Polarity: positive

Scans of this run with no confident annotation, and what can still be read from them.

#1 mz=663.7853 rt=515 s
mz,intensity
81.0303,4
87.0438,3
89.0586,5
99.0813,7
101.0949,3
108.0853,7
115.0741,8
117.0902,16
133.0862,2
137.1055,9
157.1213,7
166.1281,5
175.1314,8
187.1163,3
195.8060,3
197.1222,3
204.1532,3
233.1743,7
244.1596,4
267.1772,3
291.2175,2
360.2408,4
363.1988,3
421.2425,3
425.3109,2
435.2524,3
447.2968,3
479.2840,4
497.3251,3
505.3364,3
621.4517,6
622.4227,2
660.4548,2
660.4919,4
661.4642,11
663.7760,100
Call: By mass alone: 89.0586 C4H9O2+, 87.0438 C4H7O2+. Often a marker: 89.0586 (polyethylene glycol unit); isomers are possible.

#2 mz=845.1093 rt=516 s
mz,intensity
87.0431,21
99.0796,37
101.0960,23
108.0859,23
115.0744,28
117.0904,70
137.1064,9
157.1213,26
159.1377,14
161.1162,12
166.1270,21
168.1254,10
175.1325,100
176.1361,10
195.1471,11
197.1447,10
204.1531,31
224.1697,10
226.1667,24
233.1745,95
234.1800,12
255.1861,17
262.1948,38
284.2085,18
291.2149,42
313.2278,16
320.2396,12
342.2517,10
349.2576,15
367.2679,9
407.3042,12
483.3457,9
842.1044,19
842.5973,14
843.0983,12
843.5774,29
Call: By mass alone: 159.1377 C9H19O2+, 137.1064 C8H13N2+, 117.0904 C6H13O2+, 101.0960 C6H13O+, 87.0431 C4H7O2+.

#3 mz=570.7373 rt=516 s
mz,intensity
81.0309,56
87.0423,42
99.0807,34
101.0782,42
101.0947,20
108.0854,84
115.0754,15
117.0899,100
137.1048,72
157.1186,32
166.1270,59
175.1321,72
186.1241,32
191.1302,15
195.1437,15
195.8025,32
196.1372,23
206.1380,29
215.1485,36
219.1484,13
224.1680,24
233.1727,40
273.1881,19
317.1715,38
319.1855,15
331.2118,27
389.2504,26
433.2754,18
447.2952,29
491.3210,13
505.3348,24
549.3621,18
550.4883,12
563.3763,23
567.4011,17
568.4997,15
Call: By mass alone: 115.0754 C6H11O2+, 99.0807 C6H11O+.

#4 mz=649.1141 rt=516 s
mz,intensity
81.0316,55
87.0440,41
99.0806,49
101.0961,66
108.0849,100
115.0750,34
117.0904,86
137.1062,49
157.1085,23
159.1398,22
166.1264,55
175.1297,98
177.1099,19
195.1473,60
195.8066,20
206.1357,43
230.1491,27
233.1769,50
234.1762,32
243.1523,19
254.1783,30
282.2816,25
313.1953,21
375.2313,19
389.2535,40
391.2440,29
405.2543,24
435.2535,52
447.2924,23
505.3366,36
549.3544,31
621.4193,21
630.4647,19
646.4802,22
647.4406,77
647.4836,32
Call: By mass alone: 137.1062 C8H13N2+, 117.0904 C6H13O2+, 115.0750 C6H11O2+, 101.0961 C6H13O+, 99.0806 C6H11O+, 87.0440 C4H7O2+.

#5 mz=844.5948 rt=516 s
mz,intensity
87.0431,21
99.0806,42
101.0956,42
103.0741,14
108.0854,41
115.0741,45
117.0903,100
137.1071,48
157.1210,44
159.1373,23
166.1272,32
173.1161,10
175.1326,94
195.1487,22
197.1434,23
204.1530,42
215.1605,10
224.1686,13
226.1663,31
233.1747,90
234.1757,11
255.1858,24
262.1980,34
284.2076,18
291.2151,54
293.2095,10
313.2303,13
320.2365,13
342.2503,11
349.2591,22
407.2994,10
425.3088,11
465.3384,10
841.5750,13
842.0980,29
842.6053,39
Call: By mass alone: 159.1373 C9H19O2+, 137.1071 C8H13N2+, 117.0903 C6H13O2+, 101.0956 C6H13O+, 99.0806 C6H11O+, 87.0431 C4H7O2+.

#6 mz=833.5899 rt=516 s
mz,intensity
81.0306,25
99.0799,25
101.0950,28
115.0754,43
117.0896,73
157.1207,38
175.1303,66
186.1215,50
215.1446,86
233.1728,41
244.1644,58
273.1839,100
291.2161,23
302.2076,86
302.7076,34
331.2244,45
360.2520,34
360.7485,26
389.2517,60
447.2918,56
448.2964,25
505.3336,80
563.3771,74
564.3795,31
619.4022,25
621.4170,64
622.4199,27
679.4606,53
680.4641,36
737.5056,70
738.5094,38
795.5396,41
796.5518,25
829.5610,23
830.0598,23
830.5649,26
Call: By mass alone: 115.0754 C6H11O2+, 99.0799 C6H11O+.

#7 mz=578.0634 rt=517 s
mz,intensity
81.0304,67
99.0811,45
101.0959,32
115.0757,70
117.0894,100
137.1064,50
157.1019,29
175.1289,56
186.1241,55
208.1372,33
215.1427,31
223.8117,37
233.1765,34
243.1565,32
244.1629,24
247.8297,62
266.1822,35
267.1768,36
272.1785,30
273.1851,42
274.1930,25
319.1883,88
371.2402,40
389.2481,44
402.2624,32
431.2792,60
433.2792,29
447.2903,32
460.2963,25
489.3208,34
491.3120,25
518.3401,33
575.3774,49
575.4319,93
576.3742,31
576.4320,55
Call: By mass alone: 137.1064 C8H13N2+, 101.0959 C6H13O+.

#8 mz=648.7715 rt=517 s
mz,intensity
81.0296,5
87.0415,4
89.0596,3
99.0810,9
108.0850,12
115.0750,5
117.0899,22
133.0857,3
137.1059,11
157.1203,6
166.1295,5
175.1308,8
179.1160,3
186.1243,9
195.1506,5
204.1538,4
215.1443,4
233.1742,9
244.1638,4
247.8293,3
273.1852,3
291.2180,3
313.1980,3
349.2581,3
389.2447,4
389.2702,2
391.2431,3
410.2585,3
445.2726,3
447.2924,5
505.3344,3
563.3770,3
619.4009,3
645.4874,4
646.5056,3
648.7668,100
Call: By mass alone: 133.0857 C6H13O3+, 115.0750 C6H11O2+, 89.0596 C4H9O2+.

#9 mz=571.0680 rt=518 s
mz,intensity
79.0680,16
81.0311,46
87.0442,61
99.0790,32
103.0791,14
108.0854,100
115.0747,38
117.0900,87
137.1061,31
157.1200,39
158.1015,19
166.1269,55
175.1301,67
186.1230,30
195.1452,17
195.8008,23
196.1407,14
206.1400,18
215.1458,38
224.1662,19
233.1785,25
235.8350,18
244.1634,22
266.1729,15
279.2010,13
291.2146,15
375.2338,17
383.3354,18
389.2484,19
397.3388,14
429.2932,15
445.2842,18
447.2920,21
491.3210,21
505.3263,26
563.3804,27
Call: By mass alone: 137.1061 C8H13N2+, 115.0747 C6H11O2+, 87.0442 C4H7O2+.

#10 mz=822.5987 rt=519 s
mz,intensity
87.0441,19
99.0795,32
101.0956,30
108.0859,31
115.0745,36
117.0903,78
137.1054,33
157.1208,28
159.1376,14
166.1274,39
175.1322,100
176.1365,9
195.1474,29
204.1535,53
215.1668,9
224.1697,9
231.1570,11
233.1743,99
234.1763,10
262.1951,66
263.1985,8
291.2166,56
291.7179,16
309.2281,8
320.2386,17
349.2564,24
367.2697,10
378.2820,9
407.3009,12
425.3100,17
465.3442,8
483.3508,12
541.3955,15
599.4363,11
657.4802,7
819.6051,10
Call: Ion formula probably C47H85NO8P+.
Annotated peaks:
- 87.0441 C4H7O2+
- 99.0795 C6H11O+
- 101.0956 C6H13O+
- 115.0745 C6H11O2+
- 117.0903 C6H13O2+
- 157.1208 C9H17O2+
- 159.1376 C9H19O2+
- 175.1322 C9H19O3+
- 231.1570 C12H23O4+
- 233.1743 C12H25O4+
- 291.2166 C15H31O5+
- 367.2697 C21H37NO4+•
- 407.3009 C24H41NO4+•
- 657.4802 C37H70O7P+

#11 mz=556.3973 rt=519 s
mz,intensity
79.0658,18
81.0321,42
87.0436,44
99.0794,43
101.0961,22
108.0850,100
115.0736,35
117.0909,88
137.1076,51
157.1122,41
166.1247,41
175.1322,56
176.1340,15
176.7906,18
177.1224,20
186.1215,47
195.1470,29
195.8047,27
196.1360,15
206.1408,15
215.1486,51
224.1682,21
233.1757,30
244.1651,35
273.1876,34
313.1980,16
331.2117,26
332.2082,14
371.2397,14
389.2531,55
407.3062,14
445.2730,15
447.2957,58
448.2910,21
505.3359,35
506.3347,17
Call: By mass alone: 117.0909 C6H13O2+, 101.0961 C6H13O+, 87.0436 C4H7O2+.

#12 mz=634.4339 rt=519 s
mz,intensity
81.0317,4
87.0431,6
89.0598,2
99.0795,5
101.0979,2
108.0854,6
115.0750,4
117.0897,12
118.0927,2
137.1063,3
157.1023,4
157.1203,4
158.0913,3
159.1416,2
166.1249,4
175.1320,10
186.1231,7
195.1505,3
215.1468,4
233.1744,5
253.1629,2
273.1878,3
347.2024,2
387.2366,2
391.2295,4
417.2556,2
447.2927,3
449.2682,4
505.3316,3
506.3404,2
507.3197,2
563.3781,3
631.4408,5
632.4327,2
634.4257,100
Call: By mass alone: 158.0913 C6H12N3O2+, 137.1063 C8H13N2+, 115.0750 C6H11O2+, 89.0598 C4H9O2+, 87.0431 C4H7O2+. Often a marker: 89.0598 (polyethylene glycol unit); isomers are possible.

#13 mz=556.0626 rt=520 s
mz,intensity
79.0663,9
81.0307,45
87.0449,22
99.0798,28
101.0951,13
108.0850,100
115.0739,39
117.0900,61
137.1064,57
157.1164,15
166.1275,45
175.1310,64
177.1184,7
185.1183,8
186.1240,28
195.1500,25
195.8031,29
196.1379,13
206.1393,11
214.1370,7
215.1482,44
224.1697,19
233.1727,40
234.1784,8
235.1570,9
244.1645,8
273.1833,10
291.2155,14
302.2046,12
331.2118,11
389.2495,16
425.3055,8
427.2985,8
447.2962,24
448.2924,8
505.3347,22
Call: By mass alone: 137.1064 C8H13N2+, 99.0798 C6H11O+.

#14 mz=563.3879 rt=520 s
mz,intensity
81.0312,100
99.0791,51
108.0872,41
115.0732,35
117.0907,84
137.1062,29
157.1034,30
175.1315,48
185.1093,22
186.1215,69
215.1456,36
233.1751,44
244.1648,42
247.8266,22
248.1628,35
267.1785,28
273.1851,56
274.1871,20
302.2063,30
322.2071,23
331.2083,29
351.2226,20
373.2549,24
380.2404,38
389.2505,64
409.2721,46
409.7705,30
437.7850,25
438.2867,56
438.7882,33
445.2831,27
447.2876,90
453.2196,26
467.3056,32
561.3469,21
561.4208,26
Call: By mass alone: 137.1062 C8H13N2+, 117.0907 C6H13O2+.

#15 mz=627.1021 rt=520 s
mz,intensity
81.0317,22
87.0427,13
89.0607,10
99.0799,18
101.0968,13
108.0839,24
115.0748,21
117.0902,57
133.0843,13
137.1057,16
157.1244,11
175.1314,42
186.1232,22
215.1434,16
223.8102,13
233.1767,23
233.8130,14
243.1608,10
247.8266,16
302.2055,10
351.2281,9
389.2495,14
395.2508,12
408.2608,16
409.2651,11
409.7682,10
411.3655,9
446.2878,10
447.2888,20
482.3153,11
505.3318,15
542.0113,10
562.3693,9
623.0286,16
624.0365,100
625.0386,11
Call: By mass alone: 115.0748 C6H11O2+, 99.0799 C6H11O+.

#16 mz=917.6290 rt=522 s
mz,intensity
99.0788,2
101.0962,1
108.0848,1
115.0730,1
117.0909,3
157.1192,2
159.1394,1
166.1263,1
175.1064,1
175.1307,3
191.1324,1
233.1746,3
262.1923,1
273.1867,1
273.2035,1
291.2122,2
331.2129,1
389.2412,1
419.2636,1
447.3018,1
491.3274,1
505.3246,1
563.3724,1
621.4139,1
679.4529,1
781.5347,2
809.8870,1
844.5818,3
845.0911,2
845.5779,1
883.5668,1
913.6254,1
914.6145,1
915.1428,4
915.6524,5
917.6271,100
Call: By mass alone: 117.0909 C6H13O2+, 101.0962 C6H13O+.
